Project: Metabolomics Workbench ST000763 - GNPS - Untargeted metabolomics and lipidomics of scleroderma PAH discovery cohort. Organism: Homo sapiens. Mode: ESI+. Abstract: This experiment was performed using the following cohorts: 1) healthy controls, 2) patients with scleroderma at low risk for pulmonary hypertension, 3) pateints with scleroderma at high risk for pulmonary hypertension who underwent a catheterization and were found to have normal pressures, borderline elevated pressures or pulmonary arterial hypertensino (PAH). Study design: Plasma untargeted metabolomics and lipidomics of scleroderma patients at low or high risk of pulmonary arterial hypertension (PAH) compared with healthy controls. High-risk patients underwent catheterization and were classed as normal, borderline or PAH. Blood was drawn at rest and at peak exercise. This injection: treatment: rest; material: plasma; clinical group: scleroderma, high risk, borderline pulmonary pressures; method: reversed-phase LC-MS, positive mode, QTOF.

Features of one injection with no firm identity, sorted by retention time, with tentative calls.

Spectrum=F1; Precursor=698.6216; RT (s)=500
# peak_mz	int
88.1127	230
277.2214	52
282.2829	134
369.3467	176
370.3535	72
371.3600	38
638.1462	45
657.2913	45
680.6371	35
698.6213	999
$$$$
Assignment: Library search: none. Formula: undetermined. Fragments with one fitting formula: 88.1127 C5H14N+.

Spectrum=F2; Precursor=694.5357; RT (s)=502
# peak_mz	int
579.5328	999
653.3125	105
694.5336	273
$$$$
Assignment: Tentative composition C37H77NO8P+. This scan alone may not settle the call.

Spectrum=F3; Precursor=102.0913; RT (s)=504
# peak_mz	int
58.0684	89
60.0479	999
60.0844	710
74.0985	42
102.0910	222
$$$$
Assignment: Tentative composition C5H12NO+.

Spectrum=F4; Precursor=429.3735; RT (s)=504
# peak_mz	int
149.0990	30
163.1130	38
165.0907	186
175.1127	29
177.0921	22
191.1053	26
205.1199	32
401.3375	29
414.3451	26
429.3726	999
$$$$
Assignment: The ion is C29H49O2+. This scan alone may not settle the call.
Fragment ions: 429.3726: C29H49O2+ (precursor); 177.0921: C11H13O2+; 175.1127: C12H15O+; 165.0907: C10H13O2+; 163.1130: C11H15O+

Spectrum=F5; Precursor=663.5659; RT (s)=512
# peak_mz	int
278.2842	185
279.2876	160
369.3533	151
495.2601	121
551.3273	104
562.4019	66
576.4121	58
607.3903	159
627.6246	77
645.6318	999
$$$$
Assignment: Tentative composition C45H75O3+. This scan alone may not settle the call. Much of the strong signal is not assigned to this ion.

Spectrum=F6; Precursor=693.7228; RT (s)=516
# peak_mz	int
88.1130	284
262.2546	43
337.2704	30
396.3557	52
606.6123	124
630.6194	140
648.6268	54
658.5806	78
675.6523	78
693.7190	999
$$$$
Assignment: Reads as inorganic or metal-containing ion. This scan alone may not settle the call.

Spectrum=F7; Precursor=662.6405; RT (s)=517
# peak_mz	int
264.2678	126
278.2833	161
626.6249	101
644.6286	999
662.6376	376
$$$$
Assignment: The ion is C43H84NO3+.

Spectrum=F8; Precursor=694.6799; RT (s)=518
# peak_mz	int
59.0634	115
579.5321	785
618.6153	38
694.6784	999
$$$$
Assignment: Reads as inorganic or metal-containing ion.

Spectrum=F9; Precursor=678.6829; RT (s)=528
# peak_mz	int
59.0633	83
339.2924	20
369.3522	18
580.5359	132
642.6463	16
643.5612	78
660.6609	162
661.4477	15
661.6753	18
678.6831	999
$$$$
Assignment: Reads as inorganic or metal-containing ion.

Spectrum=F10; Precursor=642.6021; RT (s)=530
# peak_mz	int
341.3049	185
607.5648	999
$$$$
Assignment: Tentative composition C39H80NO5+.
Fragment ions: 607.5648: C39H75O4+ (H2O + NH3 lost); 341.3049: C21H41O3+

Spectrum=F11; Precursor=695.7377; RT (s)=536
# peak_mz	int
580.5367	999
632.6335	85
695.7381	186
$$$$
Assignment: Reads as inorganic or metal-containing ion.

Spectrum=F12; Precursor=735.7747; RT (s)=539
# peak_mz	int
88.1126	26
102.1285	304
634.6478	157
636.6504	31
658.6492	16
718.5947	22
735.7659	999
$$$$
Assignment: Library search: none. Formula: undetermined. Fragments with one fitting formula: 102.1285 C6H16N+, 88.1126 C5H14N+.

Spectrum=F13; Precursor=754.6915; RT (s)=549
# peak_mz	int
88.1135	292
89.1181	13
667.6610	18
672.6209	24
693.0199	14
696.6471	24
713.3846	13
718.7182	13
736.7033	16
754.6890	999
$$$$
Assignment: The ion is C46H92NO6+. This scan alone may not settle the call.

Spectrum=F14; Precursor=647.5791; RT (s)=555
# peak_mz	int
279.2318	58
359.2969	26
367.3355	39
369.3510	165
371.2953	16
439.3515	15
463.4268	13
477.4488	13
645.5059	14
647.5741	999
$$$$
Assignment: Likely the lipid CE 18:3 (C45H74O2, [M+H]+).
Fragment ions: 647.5741: C45H75O2+ (precursor); 477.4488: C35H57+; 371.2953: C25H39O2+; 369.3510: C27H45+; 367.3355: C27H43+; 359.2969: C24H39O2+; 279.2318: C18H31O2+

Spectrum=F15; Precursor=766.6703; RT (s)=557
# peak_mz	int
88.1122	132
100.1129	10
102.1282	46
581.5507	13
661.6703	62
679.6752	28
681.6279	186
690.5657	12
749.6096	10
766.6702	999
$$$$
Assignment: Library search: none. Formula: undetermined. Fragments with one fitting formula: 102.1282 C6H16N+, 100.1129 C6H14N+, 88.1122 C5H14N+.

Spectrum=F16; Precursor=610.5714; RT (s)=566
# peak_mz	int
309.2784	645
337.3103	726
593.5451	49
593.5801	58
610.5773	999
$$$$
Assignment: Tentative composition C38H76NO4+.
Fragment ions: 610.5773: C38H76NO4+ (precursor); 337.3103: C22H41O2+; 309.2784: C20H37O2+

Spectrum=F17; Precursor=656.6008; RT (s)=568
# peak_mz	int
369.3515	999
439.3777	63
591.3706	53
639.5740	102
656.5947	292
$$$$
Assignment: Tentative composition C43H78NO3+. This scan alone may not settle the call.
Fragment ions: 656.5947: C43H78NO3+ (precursor); 639.5740: C43H75O3+ (NH3 lost); 369.3515: C27H45+

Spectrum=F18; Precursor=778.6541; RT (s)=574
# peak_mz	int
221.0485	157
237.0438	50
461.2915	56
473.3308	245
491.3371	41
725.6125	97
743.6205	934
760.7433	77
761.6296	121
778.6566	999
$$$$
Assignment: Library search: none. Formula: undetermined. Losses from the precursor: NH3 to 761.6296, H2O + NH3 to 743.6205.

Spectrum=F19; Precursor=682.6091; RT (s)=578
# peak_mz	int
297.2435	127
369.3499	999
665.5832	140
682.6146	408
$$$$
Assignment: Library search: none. Tentative formulas, best first: C40H80N3O5+ (score 0.65, explains 75%). Top candidate: [M+NH4]+ of C40H76N2O5. If C40H80N3O5+: fragment formulas: 665.5832 C40H77N2O5+, 369.3499 C22H45N2O2+, 297.2435 C18H33O3+. Losses from the precursor: NH3 to 665.5832.

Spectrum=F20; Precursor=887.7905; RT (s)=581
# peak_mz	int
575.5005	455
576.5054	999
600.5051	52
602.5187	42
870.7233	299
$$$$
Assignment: The ion is C56H104NO6+. What was isolated is the M+1 isotope of that ion.

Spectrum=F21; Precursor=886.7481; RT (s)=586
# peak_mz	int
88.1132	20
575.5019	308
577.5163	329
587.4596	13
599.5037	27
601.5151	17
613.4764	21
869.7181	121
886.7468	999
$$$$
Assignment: Tentative composition C55H100NO7+. Another ion of the same compound would help confirm this.

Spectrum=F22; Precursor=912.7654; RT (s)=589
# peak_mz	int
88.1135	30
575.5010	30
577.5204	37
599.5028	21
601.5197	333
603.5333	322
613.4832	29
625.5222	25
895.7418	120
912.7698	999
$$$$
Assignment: Tentative composition C57H102NO7+.
Fragment ions: 912.7698: C57H102NO7+ (precursor); 895.7418: C57H99O7+ (NH3 lost); 625.5222: C41H69O4+; 613.4832: C39H65O5+; 603.5333: C39H71O4+; 601.5197: C39H69O4+; 599.5028: C39H67O4+; 577.5204: C37H69O4+; 575.5010: C37H67O4+

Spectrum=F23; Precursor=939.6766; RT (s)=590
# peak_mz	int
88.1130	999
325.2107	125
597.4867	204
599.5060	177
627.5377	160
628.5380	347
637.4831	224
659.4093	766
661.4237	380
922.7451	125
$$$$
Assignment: Tentative composition C59H96KO6+. Another ion of the same compound would help confirm this.
Fragment ions: 661.4237: C40H62KO5+; 659.4093: C40H60KO5+; 628.5380: C43H73K+•; 627.5377: C41H71O4+; 599.5060: C39H67O4+

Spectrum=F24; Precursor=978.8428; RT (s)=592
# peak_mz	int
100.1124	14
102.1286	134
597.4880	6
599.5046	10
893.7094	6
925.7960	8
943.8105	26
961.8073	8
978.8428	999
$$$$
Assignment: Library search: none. Formula: undetermined. Losses from the precursor: H2O + NH3 to 943.8105. Fragments with one fitting formula: 102.1286 C6H16N+, 100.1124 C6H14N+.

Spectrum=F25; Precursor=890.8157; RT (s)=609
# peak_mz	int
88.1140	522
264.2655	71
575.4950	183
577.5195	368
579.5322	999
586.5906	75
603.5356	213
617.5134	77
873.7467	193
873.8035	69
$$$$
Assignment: The ion is C56H108NO6+. This scan alone may not settle the call.

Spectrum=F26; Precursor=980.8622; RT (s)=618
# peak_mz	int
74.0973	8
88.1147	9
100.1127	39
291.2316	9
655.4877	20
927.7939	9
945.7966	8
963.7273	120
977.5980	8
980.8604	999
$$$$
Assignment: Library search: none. Formula: undetermined. Fragments with one fitting formula: 100.1127 C6H14N+, 74.0973 C4H12N+.

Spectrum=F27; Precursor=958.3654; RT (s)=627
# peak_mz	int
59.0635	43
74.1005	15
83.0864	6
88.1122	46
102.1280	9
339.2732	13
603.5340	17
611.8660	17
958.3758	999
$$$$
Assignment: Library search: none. Formula: undetermined. Fragments with one fitting formula: 102.1280 C6H16N+, 88.1122 C5H14N+, 83.0864 C6H11+.

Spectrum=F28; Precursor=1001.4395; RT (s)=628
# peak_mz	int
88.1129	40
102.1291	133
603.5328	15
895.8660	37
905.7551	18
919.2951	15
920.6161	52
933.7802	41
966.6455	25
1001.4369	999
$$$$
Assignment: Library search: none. Formula: undetermined. Fragments with one fitting formula: 88.1129 C5H14N+.

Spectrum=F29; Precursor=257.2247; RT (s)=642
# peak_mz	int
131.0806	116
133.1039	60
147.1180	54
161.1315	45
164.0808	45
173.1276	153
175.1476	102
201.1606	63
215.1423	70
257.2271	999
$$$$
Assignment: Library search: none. Formula: undetermined.

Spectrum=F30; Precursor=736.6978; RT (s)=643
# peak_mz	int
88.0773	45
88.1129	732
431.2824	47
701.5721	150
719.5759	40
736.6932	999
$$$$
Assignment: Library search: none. Tentative formulas, best first: C50H90NO2+ (score 0.23, explains 34%). Fragments with one fitting formula: 88.1129 C5H14N+.
